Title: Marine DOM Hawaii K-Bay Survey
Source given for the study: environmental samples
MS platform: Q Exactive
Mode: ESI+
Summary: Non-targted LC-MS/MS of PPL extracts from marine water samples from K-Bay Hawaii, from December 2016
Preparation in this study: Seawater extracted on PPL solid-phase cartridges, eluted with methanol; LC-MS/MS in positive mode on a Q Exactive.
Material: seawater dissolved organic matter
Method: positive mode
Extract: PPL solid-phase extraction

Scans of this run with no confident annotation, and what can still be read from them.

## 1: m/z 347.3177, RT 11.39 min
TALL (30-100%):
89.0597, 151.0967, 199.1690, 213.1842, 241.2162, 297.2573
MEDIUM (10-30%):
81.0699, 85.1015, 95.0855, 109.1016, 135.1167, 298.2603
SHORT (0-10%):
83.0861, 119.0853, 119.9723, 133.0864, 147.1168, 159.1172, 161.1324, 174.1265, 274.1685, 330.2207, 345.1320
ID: C20H43O4+; most likely C20H42O4 as [M+H]+. No structure assigned. Class: Organooxygen compounds. A better scan would help confirm this. Estimated probability 0.80.
Fragment ions: 161.1324 = C12H17+; 151.0967 = C6H15O4+; 147.1168 = C11H15+; 135.1167 = C10H15+; 119.0853 = C9H11+; 109.1016 = C8H13+; 95.0855 = C7H11+; 85.1015 = C6H13+; 83.0861 = C6H11+; 81.0699 = C6H9+
Ranked candidates for C20H42O4 [M+H]+: 2-[2-(2-tetradecoxyethoxy)ethoxy]ethanol, CCCCCCCCCCCCCCOCCOCCOCCO 0.38; not listed 0.62

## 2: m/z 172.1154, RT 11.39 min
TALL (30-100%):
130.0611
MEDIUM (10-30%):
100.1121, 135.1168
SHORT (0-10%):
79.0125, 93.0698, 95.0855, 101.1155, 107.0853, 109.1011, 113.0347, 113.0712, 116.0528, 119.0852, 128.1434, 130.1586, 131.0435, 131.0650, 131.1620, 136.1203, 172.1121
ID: Tentative composition C9H18NS+. The call may need more than this one scan. Much of the strong signal is not assigned to this ion.

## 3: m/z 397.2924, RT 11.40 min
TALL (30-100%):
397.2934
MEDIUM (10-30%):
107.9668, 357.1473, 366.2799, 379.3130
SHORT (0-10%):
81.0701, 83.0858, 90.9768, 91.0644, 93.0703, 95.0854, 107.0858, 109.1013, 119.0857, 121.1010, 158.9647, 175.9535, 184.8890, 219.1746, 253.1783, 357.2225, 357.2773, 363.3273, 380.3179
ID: Low-mass fragments fit 121.1010 C9H13+, 119.0857 C9H11+, 109.1013 C8H13+, 107.0858 C8H11+, 95.0854 C7H11+, 93.0703 C7H9+, 83.0858 C6H11+, 81.0701 C6H9+. No confident formula. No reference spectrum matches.

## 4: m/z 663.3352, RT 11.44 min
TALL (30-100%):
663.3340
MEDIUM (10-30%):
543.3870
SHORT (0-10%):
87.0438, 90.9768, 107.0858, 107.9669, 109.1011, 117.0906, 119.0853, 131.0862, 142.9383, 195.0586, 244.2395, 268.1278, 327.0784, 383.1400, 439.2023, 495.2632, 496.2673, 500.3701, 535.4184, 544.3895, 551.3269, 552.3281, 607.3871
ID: Tentative composition C31H47N6O10+. The call may need more than this one scan.

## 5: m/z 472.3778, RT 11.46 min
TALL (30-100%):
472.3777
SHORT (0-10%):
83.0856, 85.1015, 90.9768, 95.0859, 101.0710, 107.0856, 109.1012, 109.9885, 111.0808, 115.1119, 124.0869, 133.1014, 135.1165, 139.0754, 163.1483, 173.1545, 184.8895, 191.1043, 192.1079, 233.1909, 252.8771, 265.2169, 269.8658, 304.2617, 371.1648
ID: Tentative composition C30H50NO3+. Estimated probability 0.57.
Fragment ions: 472.3777 = C30H50NO3+ precursor; 304.2617 = C20H34NO+; 265.2169 = C17H29O2+; 233.1909 = C16H25O+; 173.1545 = C10H21O2+; 163.1483 = C12H19+; 139.0754 = C8H11O2+; 135.1165 = C10H15+; 133.1014 = C10H13+; 115.1119 = C7H15O+; 111.0808 = C7H11O+; 109.1012 = C8H13+; 107.0856 = C8H11+; 95.0859 = C7H11+; 85.1015 = C6H13+; 83.0856 = C6H11+

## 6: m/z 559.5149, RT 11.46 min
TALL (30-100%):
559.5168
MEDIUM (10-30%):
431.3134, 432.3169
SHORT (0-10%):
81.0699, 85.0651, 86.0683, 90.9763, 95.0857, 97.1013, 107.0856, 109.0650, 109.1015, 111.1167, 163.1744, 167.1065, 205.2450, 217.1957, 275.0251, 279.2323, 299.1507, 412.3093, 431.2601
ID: Low-mass fragments fit 111.1167 C8H15+, 95.0857 C7H11+, 81.0699 C6H9+. No confident formula. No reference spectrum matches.

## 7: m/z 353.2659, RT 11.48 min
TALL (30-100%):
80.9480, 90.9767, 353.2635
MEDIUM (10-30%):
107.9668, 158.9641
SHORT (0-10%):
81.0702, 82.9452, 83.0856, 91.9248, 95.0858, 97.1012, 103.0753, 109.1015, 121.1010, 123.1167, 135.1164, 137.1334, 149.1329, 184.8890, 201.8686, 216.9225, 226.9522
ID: Low-mass fragments fit 149.1329 C11H17+, 137.1334 C10H17+, 135.1164 C10H15+, 123.1167 C9H15+, 109.1015 C8H13+, 97.1012 C7H13+, 95.0858 C7H11+, 83.0856 C6H11+, 81.0702 C6H9+. No confident formula. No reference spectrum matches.

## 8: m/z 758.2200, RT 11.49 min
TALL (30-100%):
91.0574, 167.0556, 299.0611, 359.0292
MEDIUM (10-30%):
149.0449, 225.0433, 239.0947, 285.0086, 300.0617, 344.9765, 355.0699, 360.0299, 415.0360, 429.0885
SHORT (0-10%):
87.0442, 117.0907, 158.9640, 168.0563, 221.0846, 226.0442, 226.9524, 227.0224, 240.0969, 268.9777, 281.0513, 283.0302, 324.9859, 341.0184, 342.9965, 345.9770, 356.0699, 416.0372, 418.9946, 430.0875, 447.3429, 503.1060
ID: Likely siloxane background ion. Estimated probability 0.95.

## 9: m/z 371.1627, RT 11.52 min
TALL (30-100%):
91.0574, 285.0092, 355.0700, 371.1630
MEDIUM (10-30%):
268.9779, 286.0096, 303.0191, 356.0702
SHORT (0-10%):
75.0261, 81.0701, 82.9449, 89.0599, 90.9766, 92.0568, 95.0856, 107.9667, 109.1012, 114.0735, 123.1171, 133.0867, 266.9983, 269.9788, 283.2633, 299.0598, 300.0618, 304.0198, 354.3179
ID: Likely metal adduct ion. Estimated probability 0.61.

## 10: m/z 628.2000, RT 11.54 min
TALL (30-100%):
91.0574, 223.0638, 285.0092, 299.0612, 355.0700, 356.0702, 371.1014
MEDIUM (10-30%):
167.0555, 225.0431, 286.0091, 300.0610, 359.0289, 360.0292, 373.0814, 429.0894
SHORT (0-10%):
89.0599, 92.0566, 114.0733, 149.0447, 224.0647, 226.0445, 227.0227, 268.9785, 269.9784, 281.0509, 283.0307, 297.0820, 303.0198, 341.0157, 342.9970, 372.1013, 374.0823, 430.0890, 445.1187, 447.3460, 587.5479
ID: Likely siloxane background ion. Estimated probability 0.95.

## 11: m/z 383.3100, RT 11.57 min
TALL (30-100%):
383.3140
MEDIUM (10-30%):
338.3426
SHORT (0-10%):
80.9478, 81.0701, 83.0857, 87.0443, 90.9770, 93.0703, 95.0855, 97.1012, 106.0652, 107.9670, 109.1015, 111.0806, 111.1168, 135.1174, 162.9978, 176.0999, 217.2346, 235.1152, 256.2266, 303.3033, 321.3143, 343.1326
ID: Low-mass fragments fit 135.1174 C10H15+, 111.1168 C8H15+, 109.1015 C8H13+, 106.0652 C7H8N+, 97.1012 C7H13+, 95.0855 C7H11+, 93.0703 C7H9+, 87.0443 C4H7O2+, 83.0857 C6H11+, 81.0701 C6H9+. No confident formula. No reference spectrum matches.

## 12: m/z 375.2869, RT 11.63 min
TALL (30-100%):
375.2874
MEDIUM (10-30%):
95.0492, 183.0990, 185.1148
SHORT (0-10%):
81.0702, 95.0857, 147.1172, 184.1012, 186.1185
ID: Formula candidates: C22H40NaO3+, score 0.16. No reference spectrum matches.

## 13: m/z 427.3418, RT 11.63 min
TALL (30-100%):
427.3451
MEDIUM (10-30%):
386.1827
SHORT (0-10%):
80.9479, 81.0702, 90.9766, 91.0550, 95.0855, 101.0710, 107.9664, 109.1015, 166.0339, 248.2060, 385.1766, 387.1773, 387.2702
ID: Low-mass fragments fit 109.1015 C8H13+, 101.0710 C4H9N2O+, 95.0855 C7H11+, 91.0550 C7H7+, 81.0702 C6H9+. No confident formula. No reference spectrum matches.

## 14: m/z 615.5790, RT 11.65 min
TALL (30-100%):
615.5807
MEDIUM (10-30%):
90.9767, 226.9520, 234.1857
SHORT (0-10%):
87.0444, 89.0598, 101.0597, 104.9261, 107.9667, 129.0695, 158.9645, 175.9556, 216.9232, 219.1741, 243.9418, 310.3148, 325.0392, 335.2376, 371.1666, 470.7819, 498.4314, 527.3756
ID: Low-mass fragments fit 129.0695 C10H9+, 89.0598 C4H9O2+, 87.0444 C4H7O2+. No confident formula. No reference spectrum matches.

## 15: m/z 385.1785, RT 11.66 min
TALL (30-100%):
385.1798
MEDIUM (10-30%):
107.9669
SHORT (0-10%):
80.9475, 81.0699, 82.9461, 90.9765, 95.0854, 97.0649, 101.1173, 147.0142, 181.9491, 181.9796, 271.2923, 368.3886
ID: Low-mass fragments fit 95.0854 C7H11+, 81.0699 C6H9+. No confident formula. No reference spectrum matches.

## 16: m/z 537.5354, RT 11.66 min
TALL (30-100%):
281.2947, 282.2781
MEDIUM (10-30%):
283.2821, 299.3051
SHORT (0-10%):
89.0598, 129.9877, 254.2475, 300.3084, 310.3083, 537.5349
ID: Tentatively N-[2-(hexadecanoylamino)ethyl]hexadecanamide, CCCCCCCCCCCCCCCC(=O)NCCNC(=O)CCCCCCCCCCCCCCC or a related isomer (C34H68N2O2, [M+H]+). Class: Fatty Acyls. Estimated probability 0.68.
Fragment ions: 537.5349 = C34H69N2O2+ precursor; 299.3051 = C18H39N2O+; 282.2781 = C18H36NO+; 281.2947 = C18H37N2+
Ranked candidates for C34H68N2O2 [M+H]+: N-[2-(hexadecanoylamino)ethyl]hexadecanamide, CCCCCCCCCCCCCCCC(=O)NCCNC(=O)CCCCCCCCCCCCCCC 0.68; not listed 0.32
